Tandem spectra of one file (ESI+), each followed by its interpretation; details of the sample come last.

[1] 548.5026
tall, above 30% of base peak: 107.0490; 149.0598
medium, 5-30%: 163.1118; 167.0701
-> Likely Irganox 1076, CCCCCCCCCCCCCCCCCCOC(=O)CCc1cc(C(C)(C)C)c(O)c(C(C)(C)C)c1 or a close isomer (C35H62O3, [M+NH4]+). Class: Fatty Acyls. Confidence 0.81. Elutes at 62.2 min.
Fragment ions: 167.0701 C9H11O3+ | 163.1118 C11H15O+ | 149.0598 C9H9O2+ | 107.0490 C7H7O+
Structure candidates for C35H62O3 [M+NH4]+, most likely first: Irganox 1076, CCCCCCCCCCCCCCCCCCOC(=O)CCc1cc(C(C)(C)C)c(O)c(C(C)(C)C)c1 (0.81) | none of these (0.19)

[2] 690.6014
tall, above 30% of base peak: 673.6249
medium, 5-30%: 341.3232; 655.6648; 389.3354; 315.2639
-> Reads as inorganic or metal-containing ion. Confidence 0.80. Elutes at 63.3 min.

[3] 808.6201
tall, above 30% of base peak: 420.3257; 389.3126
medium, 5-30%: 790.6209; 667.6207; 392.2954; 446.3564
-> Best ion formula, uncertain: C47H87NO7P+. Confidence 0.79. Elutes at 62.9 min.
Fragment ions: 420.3257 C29H42NO+ | 392.2954 C27H38NO+

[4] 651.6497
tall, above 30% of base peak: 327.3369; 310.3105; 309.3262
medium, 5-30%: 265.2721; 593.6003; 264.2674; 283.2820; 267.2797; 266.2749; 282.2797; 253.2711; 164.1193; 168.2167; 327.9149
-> Reads as inorganic or metal-containing ion. This scan alone may not settle the call. Confidence 0.78. Elutes at 62.7 min.

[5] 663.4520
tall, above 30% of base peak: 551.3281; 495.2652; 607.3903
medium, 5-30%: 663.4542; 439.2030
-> Likely Tris(2,4-di-tert-butylphenyl)phosphate, CC(C)(C)c1ccc(OP(=O)(Oc2ccc(C(C)(C)C)cc2C(C)(C)C)Oc2ccc(C(C)(C)C)cc2C(C)(C)C)c(C(C)(C)C)c1 or a close isomer (C42H63O4P, [M+H]+). Confidence 0.75. Elutes at 63.3 min.
Fragment ions: 663.4542 C42H64O4P+ (precursor) | 607.3903 C38H56O4P+ (loss of C4H8) | 551.3281 C34H48O4P+ | 495.2652 C30H40O4P+ | 439.2030 C26H32O4P+
Structure candidates for C42H63O4P [M+H]+, most likely first: Tris(2,4-di-tert-butylphenyl)phosphate, CC(C)(C)c1ccc(OP(=O)(Oc2ccc(C(C)(C)C)cc2C(C)(C)C)Oc2ccc(C(C)(C)C)cc2C(C)(C)C)c(C(C)(C)C)c1 (0.40) | tris(3,5-ditert-butylphenyl) phosphate, CC(C)(C)c1cc(OP(=O)(Oc2cc(C(C)(C)C)cc(C(C)(C)C)c2)Oc2cc(C(C)(C)C)cc(C(C)(C)C)c2)cc(C(C)(C)C)c1 (0.04) | none of these (0.56)

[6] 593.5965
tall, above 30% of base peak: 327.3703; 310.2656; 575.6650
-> Best ion formula, uncertain: C38H77N2O2+. This scan alone may not settle the call. Elutes at 62.7 min.

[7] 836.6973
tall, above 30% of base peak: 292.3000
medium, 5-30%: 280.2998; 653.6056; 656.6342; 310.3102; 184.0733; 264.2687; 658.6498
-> A weak lead: HexCer 44:3;O2, C50H93NO8, [M+H]+. Confidence 0.65. Elutes at 62.6 min.
Fragment ions: 658.6498 C44H84NO2+ | 656.6342 C44H82NO2+ | 653.6056 C41H81O5+ | 310.3102 C20H40NO+ | 292.3000 C20H38N+ | 280.2998 C19H38N+ | 264.2687 C18H34N+

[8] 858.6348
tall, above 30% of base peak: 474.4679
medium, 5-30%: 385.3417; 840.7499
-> A weak lead: PE 46:6, C51H90NO8P, [M+H-H2O]+. Confidence 0.53. Elutes at 62.9 min.
Fragment ions: 474.4679 C32H60NO+

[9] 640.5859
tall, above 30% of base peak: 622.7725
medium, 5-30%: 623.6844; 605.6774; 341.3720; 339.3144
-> Ion formula C39H78NO5+; adduct and structure open. This scan alone may not settle the call. Some main peaks are unassigned, so the spectrum may be mixed. Elutes at 63.5 min.

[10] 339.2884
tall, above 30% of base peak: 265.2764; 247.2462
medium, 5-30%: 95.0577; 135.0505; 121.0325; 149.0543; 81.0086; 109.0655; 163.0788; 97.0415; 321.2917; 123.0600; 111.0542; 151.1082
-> Best ion formula, uncertain: C21H39O3+. This scan alone may not settle the call. Some main peaks are unassigned, so the spectrum may be mixed. Elutes at 63.5 min.

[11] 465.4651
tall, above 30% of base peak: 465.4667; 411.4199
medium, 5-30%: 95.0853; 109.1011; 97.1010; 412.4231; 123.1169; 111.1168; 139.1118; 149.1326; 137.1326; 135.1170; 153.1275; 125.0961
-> Best ion formula, uncertain: C31H61O2+. Another ion of the same compound would help confirm this. Confidence 0.52. Elutes at 62.6 min.
Fragment ions: 465.4667 C31H61O2+ (precursor) | 411.4199 C27H55O2+ (loss of C4H6) | 153.1275 C10H17O+ | 149.1326 C11H17+ | 139.1118 C9H15O+ | 137.1326 C10H17+ | 135.1170 C10H15+ | 125.0961 C8H13O+ | 123.1169 C9H15+ | 111.1168 C8H15+ | 109.1011 C8H13+ | 97.1010 C7H13+ | 95.0853 C7H11+

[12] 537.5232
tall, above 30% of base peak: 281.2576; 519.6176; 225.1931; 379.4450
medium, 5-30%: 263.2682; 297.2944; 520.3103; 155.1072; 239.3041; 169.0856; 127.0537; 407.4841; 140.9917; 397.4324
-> Best ion formula, uncertain: C35H69O3+. Another ion of the same compound would help confirm this. Some main peaks are unassigned, so the spectrum may be mixed. Elutes at 63.4 min.

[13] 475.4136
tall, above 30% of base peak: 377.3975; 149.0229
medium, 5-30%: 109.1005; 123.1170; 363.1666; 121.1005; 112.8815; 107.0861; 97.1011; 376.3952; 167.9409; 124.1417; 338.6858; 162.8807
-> Best ion formula, uncertain: C31H55O3+. Elutes at 62.2 min.

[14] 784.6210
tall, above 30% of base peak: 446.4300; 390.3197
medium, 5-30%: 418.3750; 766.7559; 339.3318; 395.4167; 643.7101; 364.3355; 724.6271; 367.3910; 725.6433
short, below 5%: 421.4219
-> Best ion formula, uncertain: C45H87NO7P+. This scan alone may not settle the call. Elutes at 63.1 min.

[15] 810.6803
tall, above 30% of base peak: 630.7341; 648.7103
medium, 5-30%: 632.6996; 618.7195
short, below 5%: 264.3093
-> Ion formula C48H92NO8+; adduct and structure open. This scan alone may not settle the call. Some main peaks are unassigned, so the spectrum may be mixed. Elutes at 62.7 min.

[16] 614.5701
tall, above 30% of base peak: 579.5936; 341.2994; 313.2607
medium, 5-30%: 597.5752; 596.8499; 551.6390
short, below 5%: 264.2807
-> Best ion formula, uncertain: C37H76NO5+. This scan alone may not settle the call. Some main peaks are unassigned, so the spectrum may be mixed. Elutes at 63.3 min.

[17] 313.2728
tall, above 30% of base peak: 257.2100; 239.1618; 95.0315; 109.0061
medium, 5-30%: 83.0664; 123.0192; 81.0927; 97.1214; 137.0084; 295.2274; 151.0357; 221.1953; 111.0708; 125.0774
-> Best ion formula, uncertain: C19H37O3+. Some main peaks are unassigned, so the spectrum may be mixed. Elutes at 63.4 min.

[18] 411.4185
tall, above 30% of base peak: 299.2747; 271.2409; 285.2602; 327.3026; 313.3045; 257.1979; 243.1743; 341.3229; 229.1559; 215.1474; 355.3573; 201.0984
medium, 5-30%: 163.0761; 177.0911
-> Best ion formula, uncertain: C27H55O2+. This scan alone may not settle the call. Some main peaks are unassigned, so the spectrum may be mixed. Elutes at 62.5 min.

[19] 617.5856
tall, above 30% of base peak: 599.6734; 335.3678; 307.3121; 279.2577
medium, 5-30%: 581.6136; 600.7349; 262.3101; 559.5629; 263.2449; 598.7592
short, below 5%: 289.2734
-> Best ion formula, uncertain: C41H77O3+. This scan alone may not settle the call. Some main peaks are unassigned, so the spectrum may be mixed. Elutes at 63.2 min.

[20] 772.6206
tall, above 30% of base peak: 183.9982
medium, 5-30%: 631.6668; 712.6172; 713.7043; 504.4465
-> Best ion formula, uncertain: C44H87NO7P+. This scan alone may not settle the call. Some main peaks are unassigned, so the spectrum may be mixed. Elutes at 63.1 min.

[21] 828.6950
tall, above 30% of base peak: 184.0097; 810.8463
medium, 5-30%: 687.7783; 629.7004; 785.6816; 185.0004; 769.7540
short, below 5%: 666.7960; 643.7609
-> Best ion formula, uncertain: C48H94NO9+. This scan alone may not settle the call. Elutes at 62.6 min.

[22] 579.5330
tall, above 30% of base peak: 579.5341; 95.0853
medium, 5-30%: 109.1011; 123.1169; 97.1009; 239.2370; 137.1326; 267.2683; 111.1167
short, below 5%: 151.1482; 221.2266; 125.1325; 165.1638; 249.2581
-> Best ion formula, uncertain: C37H71O4+. Elutes at 63.3 min.
Fragment ions: 579.5341 C37H71O4+ (precursor) | 267.2683 C18H35O+ | 249.2581 C18H33+ | 239.2370 C16H31O+ | 221.2266 C16H29+ | 165.1638 C12H21+ | 151.1482 C11H19+ | 137.1326 C10H17+ | 125.1325 C9H17+ | 123.1169 C9H15+ | 111.1167 C8H15+ | 109.1011 C8H13+ | 97.1009 C7H13+ | 95.0853 C7H11+

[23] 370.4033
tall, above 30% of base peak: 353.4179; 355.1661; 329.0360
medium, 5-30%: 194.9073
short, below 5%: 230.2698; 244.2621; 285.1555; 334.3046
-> Best ion formula, uncertain: C24H52NO+. This scan alone may not settle the call. Some main peaks are unassigned, so the spectrum may be mixed. Elutes at 62.4 min.

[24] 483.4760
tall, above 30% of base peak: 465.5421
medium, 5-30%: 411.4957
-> Best ion formula, uncertain: C31H63O3+. This scan alone may not settle the call. Some main peaks are unassigned, so the spectrum may be mixed. Elutes at 62.7 min.

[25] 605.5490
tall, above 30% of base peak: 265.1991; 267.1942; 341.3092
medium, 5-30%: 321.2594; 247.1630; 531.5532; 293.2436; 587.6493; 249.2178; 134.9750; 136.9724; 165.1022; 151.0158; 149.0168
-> Best ion formula, uncertain: C39H73O4+. This scan alone may not settle the call. Elutes at 63.5 min.

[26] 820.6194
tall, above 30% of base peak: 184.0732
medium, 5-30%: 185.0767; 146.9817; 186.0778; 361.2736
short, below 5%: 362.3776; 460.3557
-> Likely formula C48H86NO7P ([M+H]+, ion C48H87NO7P+). Class: Glycerophospholipids. This scan alone may not settle the call. Confidence 0.80. Elutes at 62.5 min.
Fragment ions: 460.3557 C25H51NO4P+ | 362.3776 C25H48N+ | 361.2736 C23H37O3+ | 184.0732 C5H15NO4P+

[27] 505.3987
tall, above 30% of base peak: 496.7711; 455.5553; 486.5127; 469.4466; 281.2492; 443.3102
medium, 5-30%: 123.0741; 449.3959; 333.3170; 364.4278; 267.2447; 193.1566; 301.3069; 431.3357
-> Best ion formula, uncertain: C30H53N2O4+. This scan alone may not settle the call. Elutes at 62.4 min.

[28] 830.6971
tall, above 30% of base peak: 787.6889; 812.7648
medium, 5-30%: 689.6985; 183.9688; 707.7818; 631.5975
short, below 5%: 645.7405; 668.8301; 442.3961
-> Best ion formula, uncertain: C48H97NO7P+. This scan alone may not settle the call. Elutes at 62.8 min.

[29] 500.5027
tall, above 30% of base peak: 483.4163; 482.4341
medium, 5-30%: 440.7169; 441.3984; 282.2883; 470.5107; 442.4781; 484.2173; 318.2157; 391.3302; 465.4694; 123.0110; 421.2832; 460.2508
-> Best ion formula, uncertain: C31H66NO3+. This scan alone may not settle the call. Some main peaks are unassigned, so the spectrum may be mixed. Elutes at 62.7 min.

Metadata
Species: Homo sapiens
Instrument: LTQ Orbitrap Velos
Preparation in this study: MPLEx chloroform/methanol extraction; lipid (organic) phase dried and analysed by LC-MS/MS in positive mode on an LTQ Orbitrap Velos.
Sample: time: 12 hours; material: Calu-3 2B4 cells; treatment: MERS-CoV expressing RFP infection; method: lipidomics, positive mode
Data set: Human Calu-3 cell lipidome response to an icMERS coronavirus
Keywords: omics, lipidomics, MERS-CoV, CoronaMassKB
